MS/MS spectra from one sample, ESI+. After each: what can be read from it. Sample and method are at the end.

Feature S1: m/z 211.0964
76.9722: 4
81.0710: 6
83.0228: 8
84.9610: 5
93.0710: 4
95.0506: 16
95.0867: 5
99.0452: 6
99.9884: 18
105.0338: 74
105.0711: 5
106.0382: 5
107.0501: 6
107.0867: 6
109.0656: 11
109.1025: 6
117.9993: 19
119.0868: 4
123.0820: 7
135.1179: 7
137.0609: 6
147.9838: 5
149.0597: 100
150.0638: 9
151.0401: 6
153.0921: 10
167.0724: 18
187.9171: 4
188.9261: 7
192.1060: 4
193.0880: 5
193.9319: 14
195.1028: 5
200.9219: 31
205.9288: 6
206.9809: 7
[M+H]+ of C11H14O4; a weak lead is 2-(2-Hydroxyethoxy)ethyl benzoate, O=C(OCCOCCO)c1ccccc1 or something close to it. Class: Benzene and substituted derivatives. (p = 0.52). tR 45 s.
Peaks: 153.0921: C9H13O2+ loss of C2H2O2; 151.0401: C8H7O3+ loss of C3H8O; 149.0597: C9H9O2+ loss of C2H6O2; 137.0609: C8H9O2+ loss of C3H6O2; 119.0868: C9H11+ loss of C2H4O4; 109.0656: C7H9O+; 107.0867: C8H11+; 107.0501: C7H7O+; 105.0711: C8H9+; 105.0338: C7H5O+; 99.0452: C5H7O2+; 95.0867: C7H11+; 81.0710: C6H9+
Chance of each structure for C11H14O4 [M+H]+: 2-(2-Hydroxyethoxy)ethyl benzoate, O=C(OCCOCCO)c1ccccc1: 0.42; none of these: 0.58

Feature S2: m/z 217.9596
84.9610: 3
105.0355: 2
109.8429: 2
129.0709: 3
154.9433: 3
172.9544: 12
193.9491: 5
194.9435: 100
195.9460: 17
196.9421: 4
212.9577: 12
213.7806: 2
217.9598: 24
Likely inorganic or metal-containing ion. (p = 0.80). tR 80 s.

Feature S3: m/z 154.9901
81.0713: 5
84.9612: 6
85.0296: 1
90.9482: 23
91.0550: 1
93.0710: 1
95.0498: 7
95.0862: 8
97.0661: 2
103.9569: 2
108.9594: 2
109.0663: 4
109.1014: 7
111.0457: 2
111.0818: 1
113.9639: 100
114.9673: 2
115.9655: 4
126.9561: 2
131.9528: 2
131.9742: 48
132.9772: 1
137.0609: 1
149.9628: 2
Reads as iron adduct ion (FeC4H7N2O+). (p = 0.92). tR 153 s.

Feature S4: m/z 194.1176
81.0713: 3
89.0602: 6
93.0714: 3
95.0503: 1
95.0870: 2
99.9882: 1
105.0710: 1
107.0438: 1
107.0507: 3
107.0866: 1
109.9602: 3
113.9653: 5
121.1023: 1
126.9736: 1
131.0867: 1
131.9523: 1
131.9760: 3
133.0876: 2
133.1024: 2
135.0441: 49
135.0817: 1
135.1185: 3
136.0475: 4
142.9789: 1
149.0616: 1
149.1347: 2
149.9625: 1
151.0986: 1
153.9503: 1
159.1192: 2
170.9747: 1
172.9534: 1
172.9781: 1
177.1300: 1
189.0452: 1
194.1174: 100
Composition C11H16NO2+; not identified further. This scan alone may not settle the call. (p = 0.98). tR 195 s.
Peaks: 194.1174: precursor; 135.0441: C8H7O2+ loss of C3H9N

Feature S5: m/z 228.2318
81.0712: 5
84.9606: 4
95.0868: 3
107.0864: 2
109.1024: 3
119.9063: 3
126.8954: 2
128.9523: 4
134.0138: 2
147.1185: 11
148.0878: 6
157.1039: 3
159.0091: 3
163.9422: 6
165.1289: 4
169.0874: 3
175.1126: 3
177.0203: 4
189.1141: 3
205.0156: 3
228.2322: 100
Ion formula probably C14H30NO+. This scan alone may not settle the call. tR 212 s.

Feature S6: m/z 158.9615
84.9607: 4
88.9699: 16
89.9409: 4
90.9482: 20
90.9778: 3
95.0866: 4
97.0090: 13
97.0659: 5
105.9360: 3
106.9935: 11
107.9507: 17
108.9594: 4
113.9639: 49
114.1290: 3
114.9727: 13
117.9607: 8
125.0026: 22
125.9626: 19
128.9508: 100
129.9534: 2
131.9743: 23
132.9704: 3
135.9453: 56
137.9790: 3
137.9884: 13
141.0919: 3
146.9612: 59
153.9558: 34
Likely inorganic or metal-containing ion. (p = 0.80). tR 223 s.

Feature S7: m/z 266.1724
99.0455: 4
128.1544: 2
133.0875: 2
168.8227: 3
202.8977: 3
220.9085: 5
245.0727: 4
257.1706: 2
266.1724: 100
Ion formula probably C13H25NNaO3+. This ion alone may not settle the call. tR 225 s.

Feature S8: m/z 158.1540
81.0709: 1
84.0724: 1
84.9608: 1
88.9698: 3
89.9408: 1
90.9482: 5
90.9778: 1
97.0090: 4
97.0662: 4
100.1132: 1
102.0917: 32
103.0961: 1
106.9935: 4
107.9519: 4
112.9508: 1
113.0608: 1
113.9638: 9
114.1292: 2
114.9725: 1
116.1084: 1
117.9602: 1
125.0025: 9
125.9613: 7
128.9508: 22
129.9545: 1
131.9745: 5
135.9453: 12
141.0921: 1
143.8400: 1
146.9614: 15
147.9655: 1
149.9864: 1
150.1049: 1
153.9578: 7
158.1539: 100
Ion formula probably C9H20NO+. tR 246 s.

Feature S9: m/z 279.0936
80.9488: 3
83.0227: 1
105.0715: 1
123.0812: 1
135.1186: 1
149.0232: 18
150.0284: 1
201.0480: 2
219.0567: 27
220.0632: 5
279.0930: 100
Ion formula probably C18H16OP+. tR 249 s.

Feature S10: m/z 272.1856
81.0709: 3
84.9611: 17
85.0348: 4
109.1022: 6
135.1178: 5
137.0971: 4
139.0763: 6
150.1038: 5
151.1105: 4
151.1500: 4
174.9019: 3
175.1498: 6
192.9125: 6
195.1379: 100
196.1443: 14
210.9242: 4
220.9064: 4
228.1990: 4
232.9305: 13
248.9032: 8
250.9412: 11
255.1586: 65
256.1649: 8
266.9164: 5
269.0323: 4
C14H26NO4+; most likely C14H22O4 as [M+NH4]+. No structure assigned. tR 255 s.

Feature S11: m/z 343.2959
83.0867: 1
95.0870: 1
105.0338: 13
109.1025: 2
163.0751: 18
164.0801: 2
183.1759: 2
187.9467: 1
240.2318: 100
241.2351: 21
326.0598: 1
Composition C19H39N2O3+; not identified further. tR 258 s.

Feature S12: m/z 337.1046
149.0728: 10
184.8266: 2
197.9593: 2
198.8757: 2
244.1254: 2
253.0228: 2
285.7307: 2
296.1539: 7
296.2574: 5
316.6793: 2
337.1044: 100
Composition C18H18NaO5+; not identified further. This ion alone may not settle the call. tR 261 s.

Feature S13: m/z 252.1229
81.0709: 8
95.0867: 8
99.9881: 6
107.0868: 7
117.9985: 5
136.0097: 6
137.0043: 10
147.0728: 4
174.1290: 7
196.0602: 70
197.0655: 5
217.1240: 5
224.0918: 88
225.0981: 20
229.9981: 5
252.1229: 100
Neutral losses: C2H4 to 224.0918, C4H8 to 196.0602. tR 267 s.

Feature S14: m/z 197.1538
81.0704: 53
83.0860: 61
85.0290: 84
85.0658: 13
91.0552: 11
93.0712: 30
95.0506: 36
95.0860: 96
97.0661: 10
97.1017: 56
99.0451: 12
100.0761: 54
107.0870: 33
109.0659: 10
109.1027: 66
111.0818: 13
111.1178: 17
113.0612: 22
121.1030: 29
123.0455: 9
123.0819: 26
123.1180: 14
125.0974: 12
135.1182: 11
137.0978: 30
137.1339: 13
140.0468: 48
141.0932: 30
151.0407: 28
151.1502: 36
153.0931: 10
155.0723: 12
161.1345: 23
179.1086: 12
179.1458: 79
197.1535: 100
Composition C12H21O2+; not identified further. This scan alone may not settle the call. tR 300 s.

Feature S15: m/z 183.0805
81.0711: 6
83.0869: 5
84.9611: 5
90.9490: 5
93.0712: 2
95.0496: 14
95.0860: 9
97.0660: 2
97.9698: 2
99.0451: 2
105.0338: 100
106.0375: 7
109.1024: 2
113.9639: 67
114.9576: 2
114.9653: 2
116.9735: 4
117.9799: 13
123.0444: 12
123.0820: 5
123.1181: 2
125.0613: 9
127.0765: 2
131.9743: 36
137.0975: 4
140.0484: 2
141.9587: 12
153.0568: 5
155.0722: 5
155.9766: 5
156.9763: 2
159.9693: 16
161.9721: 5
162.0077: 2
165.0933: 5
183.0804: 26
Benzophenone, O=C(c1ccccc1)c1ccccc1; C13H10O, [M+H]+. No standard was run. Much of the strong signal is not assigned to this ion. tR 304 s.

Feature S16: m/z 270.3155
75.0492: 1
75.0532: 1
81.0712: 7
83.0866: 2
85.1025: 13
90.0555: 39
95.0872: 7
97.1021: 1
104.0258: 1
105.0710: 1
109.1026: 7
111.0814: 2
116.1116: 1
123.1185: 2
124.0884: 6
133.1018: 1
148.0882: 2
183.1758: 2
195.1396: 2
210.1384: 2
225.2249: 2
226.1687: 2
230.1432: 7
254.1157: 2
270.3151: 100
Ion formula probably C18H40N+. This scan alone may not settle the call. tR 310 s.

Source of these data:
MS platform: Q Exactive
Study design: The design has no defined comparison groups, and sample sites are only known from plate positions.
Run type: blank
Method: Q Exactive, data-dependent MS/MS
Title: Wide MS Course Human Habitat Group 1
Accession: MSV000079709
